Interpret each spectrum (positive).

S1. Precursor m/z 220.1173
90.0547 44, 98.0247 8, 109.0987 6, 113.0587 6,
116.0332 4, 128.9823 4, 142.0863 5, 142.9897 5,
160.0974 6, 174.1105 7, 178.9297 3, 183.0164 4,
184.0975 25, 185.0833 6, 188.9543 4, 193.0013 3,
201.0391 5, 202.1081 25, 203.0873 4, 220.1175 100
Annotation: Composition C9H18NO5+; not identified further. This scan alone may not settle the call. Retention time: 49 s.

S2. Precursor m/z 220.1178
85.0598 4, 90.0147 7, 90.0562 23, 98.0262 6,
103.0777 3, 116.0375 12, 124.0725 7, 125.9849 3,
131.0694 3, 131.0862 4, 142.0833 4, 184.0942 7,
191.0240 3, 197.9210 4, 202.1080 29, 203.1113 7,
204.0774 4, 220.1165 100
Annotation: Composition C9H18NO5+; not identified further. This scan alone may not settle the call. Retention time: 50 s.

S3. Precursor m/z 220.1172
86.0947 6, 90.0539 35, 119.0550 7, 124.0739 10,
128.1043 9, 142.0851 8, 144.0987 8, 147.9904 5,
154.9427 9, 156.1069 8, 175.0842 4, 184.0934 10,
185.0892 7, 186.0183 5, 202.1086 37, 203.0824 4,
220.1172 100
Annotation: Composition C9H18NO5+; not identified further. Retention time: 54 s.

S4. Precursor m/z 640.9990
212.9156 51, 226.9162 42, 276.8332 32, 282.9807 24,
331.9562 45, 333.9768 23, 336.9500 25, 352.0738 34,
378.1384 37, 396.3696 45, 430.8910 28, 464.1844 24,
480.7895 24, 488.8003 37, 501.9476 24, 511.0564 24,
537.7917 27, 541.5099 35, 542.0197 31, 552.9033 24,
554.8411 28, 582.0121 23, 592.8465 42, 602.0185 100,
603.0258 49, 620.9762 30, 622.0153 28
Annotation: Reads as inorganic or metal-containing ion. Retention time: 68 s.

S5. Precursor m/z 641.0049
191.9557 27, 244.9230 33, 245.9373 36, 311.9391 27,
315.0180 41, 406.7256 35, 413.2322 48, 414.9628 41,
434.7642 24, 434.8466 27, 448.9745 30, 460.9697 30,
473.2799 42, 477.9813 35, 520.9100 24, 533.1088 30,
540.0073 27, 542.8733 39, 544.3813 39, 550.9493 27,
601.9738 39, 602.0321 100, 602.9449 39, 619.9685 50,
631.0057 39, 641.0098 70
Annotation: Reads as inorganic or metal-containing ion. Retention time: 98 s.

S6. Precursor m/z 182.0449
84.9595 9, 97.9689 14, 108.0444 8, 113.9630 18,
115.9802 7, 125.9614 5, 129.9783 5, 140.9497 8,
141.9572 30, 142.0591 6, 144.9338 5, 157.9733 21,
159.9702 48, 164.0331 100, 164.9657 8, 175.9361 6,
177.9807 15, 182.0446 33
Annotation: Ion C8H8NO4+, likely [M+H]+ of C8H7NO4; structure open. Retention time: 99 s.

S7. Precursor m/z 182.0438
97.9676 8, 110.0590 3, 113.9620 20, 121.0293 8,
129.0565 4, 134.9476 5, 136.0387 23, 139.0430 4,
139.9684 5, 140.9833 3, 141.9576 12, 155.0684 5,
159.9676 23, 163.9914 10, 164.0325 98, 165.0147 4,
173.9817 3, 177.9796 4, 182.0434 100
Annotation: Ion C8H8NO4+, likely [M+H]+ of C8H7NO4; structure open. Retention time: 100 s.

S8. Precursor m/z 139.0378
77.0400 4, 79.0206 4, 84.0786 3, 95.0493 21 C6H7O+ (CO2 lost),
96.0517 3, 105.0415 3, 111.0455 3, 121.0281 18 C7H5O2+ (H2O lost),
124.0762 3, 126.0413 5, 139.0389 100 C7H7O3+ precursor
Annotation: Ion C7H7O3+, likely [M+H]+ of C7H6O3; structure open. This scan alone may not settle the call. Retention time: 102 s.
Chance of each structure for C7H6O3 [M+H]+: 4-Hydroxybenzoic acid, O=C(O)c1ccc(O)cc1, p=0.31 | Salicylic acid, O=C(O)c1ccccc1O, p=0.09 | something else, p=0.60

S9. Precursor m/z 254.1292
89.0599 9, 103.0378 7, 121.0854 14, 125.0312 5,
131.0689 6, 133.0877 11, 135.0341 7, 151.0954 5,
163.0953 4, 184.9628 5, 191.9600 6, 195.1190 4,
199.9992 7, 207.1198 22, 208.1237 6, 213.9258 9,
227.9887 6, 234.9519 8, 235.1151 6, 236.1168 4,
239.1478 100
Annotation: No annotation. Retention time: 108 s.

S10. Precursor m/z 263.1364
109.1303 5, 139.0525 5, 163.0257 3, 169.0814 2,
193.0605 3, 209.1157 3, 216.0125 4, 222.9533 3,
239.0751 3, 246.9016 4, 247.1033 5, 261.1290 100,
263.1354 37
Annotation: Ion formula probably C12H20N2NaO3+. This ion alone may not settle the call. Retention time: 108 s.

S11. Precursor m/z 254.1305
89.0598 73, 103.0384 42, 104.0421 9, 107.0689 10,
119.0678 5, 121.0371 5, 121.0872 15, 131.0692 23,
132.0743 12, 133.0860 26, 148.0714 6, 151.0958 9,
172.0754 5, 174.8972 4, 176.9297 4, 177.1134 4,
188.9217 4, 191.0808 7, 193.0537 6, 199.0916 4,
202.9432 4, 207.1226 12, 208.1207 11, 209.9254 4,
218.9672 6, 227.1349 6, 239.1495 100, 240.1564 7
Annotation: No annotation. Retention time: 110 s.

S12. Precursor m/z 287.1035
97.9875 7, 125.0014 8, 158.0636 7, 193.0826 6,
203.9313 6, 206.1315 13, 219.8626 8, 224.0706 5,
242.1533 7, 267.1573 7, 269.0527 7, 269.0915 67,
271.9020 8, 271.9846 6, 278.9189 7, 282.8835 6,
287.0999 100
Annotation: Candidate ion formulas, none certain: C15H15N2O4+ (score 0.16, explains 27%). Mass differences fit H2O to 269.0915. Retention time: 111 s.

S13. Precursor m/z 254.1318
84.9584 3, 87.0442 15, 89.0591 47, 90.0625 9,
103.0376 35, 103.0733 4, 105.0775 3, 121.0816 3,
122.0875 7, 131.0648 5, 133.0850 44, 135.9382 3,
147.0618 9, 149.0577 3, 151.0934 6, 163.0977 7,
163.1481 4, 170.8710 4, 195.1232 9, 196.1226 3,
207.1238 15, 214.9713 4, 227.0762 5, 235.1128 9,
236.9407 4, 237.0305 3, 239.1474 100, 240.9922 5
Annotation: Unknown. Retention time: 113 s.

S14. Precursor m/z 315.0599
129.0526 9, 147.0133 8, 156.0289 11 C6H6NO4+ (C9H5NO2 lost), 179.0543 5,
186.1077 11, 188.0994 5, 195.0542 17 C12H7N2O+ (C3H4O5 lost), 198.0163 5,
207.0568 6, 214.9653 8, 235.0510 15, 245.0686 6,
251.0503 13, 253.0604 7 C14H9N2O3+ (CH2O3 lost), 255.1700 6, 255.2256 8,
261.8932 8, 272.0469 9, 279.0393 100, 280.0572 10,
280.7807 7, 293.0562 6, 293.9038 5, 297.0488 71 C15H9N2O5+ (H2O lost),
297.1575 11, 298.0495 16, 303.1062 7, 315.0611 33 C15H11N2O6+ precursor
Annotation: Ion formula probably C15H11N2O6+. This scan alone may not settle the call. Retention time: 119 s.

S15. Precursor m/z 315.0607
101.0612 3, 154.0547 2, 163.8369 3, 167.0581 3,
179.0585 3, 180.0387 3, 195.0558 8, 196.0603 3,
201.1146 2, 207.0621 5, 209.0885 3, 223.0570 5,
224.0316 2, 229.0298 3, 235.0483 14, 237.1223 3,
251.0457 10, 252.0461 2, 253.0600 5 C14H9N2O3+ (CH2O3 lost), 269.0559 2,
279.0396 52, 280.0384 7, 281.0493 3, 283.8888 2,
296.9993 4, 297.0494 100 C15H9N2O5+ (H2O lost), 298.0552 9, 315.0580 69 C15H11N2O6+ precursor
Annotation: Ion formula probably C15H11N2O6+. This scan alone may not settle the call. Retention time: 119 s.

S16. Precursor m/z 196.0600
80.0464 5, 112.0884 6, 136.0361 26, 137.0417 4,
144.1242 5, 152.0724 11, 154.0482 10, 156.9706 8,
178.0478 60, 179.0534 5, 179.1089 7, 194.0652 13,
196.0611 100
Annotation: Composition C9H10NO4+; not identified further. This scan alone may not settle the call. Retention time: 119 s.

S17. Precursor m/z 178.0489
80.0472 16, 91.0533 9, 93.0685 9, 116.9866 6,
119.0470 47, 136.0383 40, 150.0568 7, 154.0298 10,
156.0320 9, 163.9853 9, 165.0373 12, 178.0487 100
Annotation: Composition C9H8NO3+; not identified further. This scan alone may not settle the call. Retention time: 120 s.

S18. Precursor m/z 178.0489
94.0647 2 C6H8N+ (C3O3 lost), 108.0219 2, 108.0441 9 C6H6NO+ (C3H2O2 lost), 109.0514 2,
119.0067 2, 119.0486 10 C8H7O+ (CHNO2 lost), 122.0640 2, 135.0439 2,
136.0380 45 C7H6NO2+ (C2H2O lost), 137.0219 2 C7H5O3+ (C2H3N lost), 144.9821 2, 150.0558 8,
156.0290 5, 158.9558 2, 165.0348 2, 178.0498 100 C9H8NO3+ precursor
Annotation: [M+H-H2O]+ of C9H9NO4; best candidate, uncertain: N-Acetyl Mesalazine, CC(=O)Nc1ccc(O)c(C(=O)O)c1. Retention time: 121 s.
Chance of each structure for C9H9NO4 [M+H-H2O]+: N-Acetyl Mesalazine, CC(=O)Nc1ccc(O)c(C(=O)O)c1, p=0.63 | something else, p=0.37

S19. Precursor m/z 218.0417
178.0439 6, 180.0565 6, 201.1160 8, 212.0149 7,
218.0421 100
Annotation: Composition C9H9NNaO4+; not identified further. This ion alone may not settle the call. Retention time: 122 s.

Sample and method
Sample origin: Homo sapiens
MS platform: maXis
Study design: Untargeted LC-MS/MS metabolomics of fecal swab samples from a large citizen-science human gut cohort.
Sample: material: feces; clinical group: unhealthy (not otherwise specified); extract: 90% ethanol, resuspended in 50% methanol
Study: AmericanGut3K dataset
Tags: Fecal
Repository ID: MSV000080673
